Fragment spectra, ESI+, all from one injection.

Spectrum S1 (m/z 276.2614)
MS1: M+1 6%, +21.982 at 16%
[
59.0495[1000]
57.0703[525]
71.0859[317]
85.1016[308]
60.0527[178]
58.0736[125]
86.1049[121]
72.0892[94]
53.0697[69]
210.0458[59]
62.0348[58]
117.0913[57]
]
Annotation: Likely formula C16H34O3 ([M+H]+, ion C16H35O3+). What was isolated is the M+1 isotope of that ion. Estimated probability 0.92. Retention time: 3.0 min. Energy setting: 35.

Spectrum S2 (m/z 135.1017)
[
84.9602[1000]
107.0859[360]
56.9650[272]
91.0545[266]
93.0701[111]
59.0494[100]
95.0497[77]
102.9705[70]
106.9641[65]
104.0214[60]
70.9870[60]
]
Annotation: Tentative composition C6H15O3+. Some main peaks are unassigned, so the spectrum may be mixed. The spectrum may be mixed. Retention time: 3.0 min. Energy setting: 35.

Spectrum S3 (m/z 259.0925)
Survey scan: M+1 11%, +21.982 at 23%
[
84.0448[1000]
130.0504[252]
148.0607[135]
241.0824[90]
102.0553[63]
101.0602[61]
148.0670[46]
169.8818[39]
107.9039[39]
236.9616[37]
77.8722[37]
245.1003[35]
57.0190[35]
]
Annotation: Tentatively Glu-glu, NC(CCC(=O)O)C(=O)NC(CCC(=O)O)C(=O)O or a related isomer (C10H16N2O7, [M+H-H2O]+). Estimated probability 0.52. Retention time: 3.1 min. Energy setting: 35.
Ranked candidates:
Glu-glu, NC(CCC(=O)O)C(=O)NC(CCC(=O)O)C(=O)O as [M+H-H2O]+, p=0.52
PyroGlu-Glu, O=C(O)CCC(NC(=O)C1CCC(=O)N1)C(=O)O as [M+H]+, p=0.17
.gamma.-Glutamyl-L-glutamic Acid, NC(CCC(=O)NC(CCC(=O)O)C(=O)O)C(=O)O as [M+H-H2O]+, p=0.08
something else, p=0.23
Annotated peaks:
84.0448: C4H6NO+
101.0602: C5H9O2+
102.0553: C4H8NO2+
130.0504: C5H8NO3+
148.0607: C5H10NO4+
241.0824: C10H13N2O5+ (loss of H2O)

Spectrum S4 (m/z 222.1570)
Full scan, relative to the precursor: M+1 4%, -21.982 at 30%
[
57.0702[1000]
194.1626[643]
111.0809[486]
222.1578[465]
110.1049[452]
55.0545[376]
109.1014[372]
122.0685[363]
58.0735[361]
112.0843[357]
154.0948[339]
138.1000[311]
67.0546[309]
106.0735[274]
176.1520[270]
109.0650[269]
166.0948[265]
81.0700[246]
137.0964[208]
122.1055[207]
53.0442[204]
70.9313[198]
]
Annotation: Composition C14H21O2+; not identified further. What was isolated is the M+1 isotope of that ion. Retention time: 3.1 min. Energy setting: 35.

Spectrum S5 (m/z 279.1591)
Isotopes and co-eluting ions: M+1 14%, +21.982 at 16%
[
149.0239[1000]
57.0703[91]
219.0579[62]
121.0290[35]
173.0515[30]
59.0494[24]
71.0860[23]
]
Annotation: Likely Dibutyl phthalate, CCCCOC(=O)c1ccccc1C(=O)OCCCC or a close isomer (C16H22O4, [M+H]+). Estimated probability 0.82. Retention time: 3.0 min. Energy setting: 35.
Ranked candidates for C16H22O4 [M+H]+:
Dibutyl phthalate, CCCCOC(=O)c1ccccc1C(=O)OCCCC, p=0.82
Diisobutyl phthalate, CC(C)COC(=O)c1ccccc1C(=O)OCC(C)C, p=0.06
something else, p=0.12
Annotated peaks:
57.0703: C4H9+
149.0239: C8H5O3+

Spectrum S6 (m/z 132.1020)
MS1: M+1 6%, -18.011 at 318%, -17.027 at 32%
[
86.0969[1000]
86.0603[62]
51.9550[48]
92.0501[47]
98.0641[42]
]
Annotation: Likely formula C6H13NO2 ([M+H]+, ion C6H14NO2+). Class: Carboxylic acids and derivatives. Estimated probability 0.82. Retention time: 3.1 min. Energy setting: 35.
Ranked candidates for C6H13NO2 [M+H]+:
Isoleucine, CCC(C)C(N)C(=O)O, p=0.27
Leucine, CC(C)CC(N)C(=O)O, p=0.04
something else, p=0.69
Annotated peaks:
86.0603: C4H8NO+ (loss of C2H6O)
86.0969: C5H12N+ (loss of CH2O2)

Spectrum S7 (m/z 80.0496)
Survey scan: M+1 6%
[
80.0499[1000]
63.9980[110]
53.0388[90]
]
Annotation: Tentative composition C5H6N+. Retention time: 3.1 min. Energy setting: 35.

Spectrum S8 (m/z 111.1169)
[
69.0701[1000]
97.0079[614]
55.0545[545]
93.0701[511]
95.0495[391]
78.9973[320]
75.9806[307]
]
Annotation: Composition C8H15+; not identified further. The spectrum may be mixed. Retention time: 3.0 min. Energy setting: 35.

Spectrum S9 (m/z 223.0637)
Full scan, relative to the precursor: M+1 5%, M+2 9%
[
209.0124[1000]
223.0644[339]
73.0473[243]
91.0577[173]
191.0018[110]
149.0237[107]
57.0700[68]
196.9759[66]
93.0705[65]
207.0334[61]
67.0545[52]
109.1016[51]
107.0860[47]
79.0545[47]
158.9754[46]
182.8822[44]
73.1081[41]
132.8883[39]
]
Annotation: Likely metal adduct ion. Estimated probability 0.55. Retention time: 3.0 min. Energy setting: 35.

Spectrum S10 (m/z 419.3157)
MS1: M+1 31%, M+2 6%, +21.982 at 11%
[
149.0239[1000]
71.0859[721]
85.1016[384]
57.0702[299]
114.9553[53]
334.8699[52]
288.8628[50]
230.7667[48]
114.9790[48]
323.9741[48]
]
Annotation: Formula candidates: C26H43O4+ (69% of fragment height). If right, neutral C26H42O4, [M+H]+. Under C26H43O4+: fragment formulas: 149.0239 C8H5O3+, 85.1016 C6H13+, 71.0859 C5H11+, 57.0702 C4H9+. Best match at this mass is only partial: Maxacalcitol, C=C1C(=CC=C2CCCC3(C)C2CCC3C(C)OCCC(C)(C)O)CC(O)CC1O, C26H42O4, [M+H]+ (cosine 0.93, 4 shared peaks). Retention time: 3.1 min. Energy setting: 35.

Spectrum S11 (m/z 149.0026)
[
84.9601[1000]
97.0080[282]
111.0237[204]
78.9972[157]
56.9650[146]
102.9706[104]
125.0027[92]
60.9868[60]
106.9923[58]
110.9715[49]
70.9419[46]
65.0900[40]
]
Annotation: Probably not a sample metabolite as such: calcium adduct ion, CaC5H5N2O+. Estimated probability 0.70. The spectrum may be mixed. Retention time: 3.1 min. Energy setting: 35.

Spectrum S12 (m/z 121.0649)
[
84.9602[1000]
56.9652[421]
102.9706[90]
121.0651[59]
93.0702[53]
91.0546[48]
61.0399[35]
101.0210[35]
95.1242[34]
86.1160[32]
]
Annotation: Tentative composition C8H9O+. This spectrum alone may not be enough to confirm it. Some main peaks are unassigned, so the spectrum may be mixed. The spectrum may be mixed. Retention time: 3.1 min. Energy setting: 35.

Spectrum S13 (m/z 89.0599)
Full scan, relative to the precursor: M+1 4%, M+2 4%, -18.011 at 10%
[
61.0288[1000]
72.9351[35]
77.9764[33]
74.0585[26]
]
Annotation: [M+H]+ of C4H8O2; best candidate, uncertain: Ethyl acetate, CCOC(C)=O. This scan alone may not settle the call. Estimated probability 0.54. Retention time: 3.0 min. Energy setting: 35.
Ranked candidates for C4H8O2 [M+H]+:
Ethyl acetate, CCOC(C)=O, p=0.54
Isopropyl formate, CC(C)OC=O, p=0.09
something else, p=0.37
Annotated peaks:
61.0288: C2H5O2+ (loss of C2H4)

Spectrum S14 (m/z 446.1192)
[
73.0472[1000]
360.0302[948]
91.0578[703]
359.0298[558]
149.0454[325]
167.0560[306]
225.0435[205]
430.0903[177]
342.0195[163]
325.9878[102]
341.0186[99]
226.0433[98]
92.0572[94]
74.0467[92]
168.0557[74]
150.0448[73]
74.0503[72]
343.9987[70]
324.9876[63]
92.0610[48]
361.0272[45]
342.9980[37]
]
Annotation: Likely siloxane background ion. Estimated probability 0.95. Retention time: 3.1 min. Energy setting: 35.

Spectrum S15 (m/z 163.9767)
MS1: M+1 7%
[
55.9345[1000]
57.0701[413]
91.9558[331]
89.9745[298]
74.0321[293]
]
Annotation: Likely inorganic or metal-containing ion. Estimated probability 0.80. Retention time: 3.0 min. Energy setting: 35.

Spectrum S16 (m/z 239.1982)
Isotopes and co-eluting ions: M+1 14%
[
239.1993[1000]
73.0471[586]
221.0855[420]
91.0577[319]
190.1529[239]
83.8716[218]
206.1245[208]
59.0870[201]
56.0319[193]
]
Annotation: Likely siloxane background ion. This scan alone may not settle the call. Estimated probability 0.93. Retention time: 3.1 min. Energy setting: 35.

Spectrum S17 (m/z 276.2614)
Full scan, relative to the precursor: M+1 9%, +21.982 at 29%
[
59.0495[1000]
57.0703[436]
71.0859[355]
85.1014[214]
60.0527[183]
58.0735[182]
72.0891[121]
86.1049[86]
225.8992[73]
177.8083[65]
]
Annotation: Likely formula C16H34O3 ([M+H]+, ion C16H35O3+). What was isolated is the M+1 isotope of that ion. Estimated probability 0.92. Retention time: 3.1 min. Energy setting: 35.

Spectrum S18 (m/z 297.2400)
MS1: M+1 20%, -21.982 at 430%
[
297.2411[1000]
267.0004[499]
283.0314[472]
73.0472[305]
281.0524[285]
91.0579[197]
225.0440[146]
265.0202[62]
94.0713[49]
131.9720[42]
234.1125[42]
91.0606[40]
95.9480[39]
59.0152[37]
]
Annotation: Composition C16H34NaO3+; not identified further. This ion alone may not settle the call. Some main peaks are unassigned, so the spectrum may be mixed. Retention time: 3.1 min. Energy setting: 35.

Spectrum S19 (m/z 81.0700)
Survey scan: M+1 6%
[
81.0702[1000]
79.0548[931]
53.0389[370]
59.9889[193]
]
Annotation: Tentative composition C6H9+. Retention time: 3.1 min. Energy setting: 35.

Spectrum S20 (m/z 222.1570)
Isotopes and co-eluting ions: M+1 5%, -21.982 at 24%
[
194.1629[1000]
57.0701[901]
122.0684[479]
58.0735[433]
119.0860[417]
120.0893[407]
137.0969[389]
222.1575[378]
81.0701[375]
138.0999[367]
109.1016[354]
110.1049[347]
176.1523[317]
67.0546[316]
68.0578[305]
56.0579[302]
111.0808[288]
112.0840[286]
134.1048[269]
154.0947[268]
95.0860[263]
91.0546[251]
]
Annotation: Composition C14H21O2+; not identified further. What was isolated is the M+1 isotope of that ion. Retention time: 3.0 min. Energy setting: 35.

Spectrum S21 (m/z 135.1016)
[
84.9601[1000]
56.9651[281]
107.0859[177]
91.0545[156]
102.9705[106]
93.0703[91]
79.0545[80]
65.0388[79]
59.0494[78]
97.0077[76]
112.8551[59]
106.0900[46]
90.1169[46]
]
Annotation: Tentative composition C6H15O3+. Some main peaks are unassigned, so the spectrum may be mixed. The spectrum may be mixed. Retention time: 3.1 min. Energy setting: 35.

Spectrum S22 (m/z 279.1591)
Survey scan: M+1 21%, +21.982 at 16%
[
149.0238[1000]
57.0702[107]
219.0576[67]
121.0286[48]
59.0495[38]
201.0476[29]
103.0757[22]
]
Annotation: Likely Dibutyl phthalate, CCCCOC(=O)c1ccccc1C(=O)OCCCC or a close isomer (C16H22O4, [M+H]+). Estimated probability 0.82. Retention time: 3.1 min. Energy setting: 35.
Ranked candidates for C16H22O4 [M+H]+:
Dibutyl phthalate, CCCCOC(=O)c1ccccc1C(=O)OCCCC, p=0.82
Diisobutyl phthalate, CC(C)COC(=O)c1ccccc1C(=O)OCC(C)C, p=0.06
something else, p=0.12
Annotated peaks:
57.0702: C4H9+
121.0286: C7H5O2+
149.0238: C8H5O3+

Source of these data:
Species: Vibrio cholerae
Instrument: Thermo Fusion Orbitrap
Sample: material: bacterial cells; method: rp pos; strain: N16961 background; factor: mutanat; sample source: Bacterial origin
Data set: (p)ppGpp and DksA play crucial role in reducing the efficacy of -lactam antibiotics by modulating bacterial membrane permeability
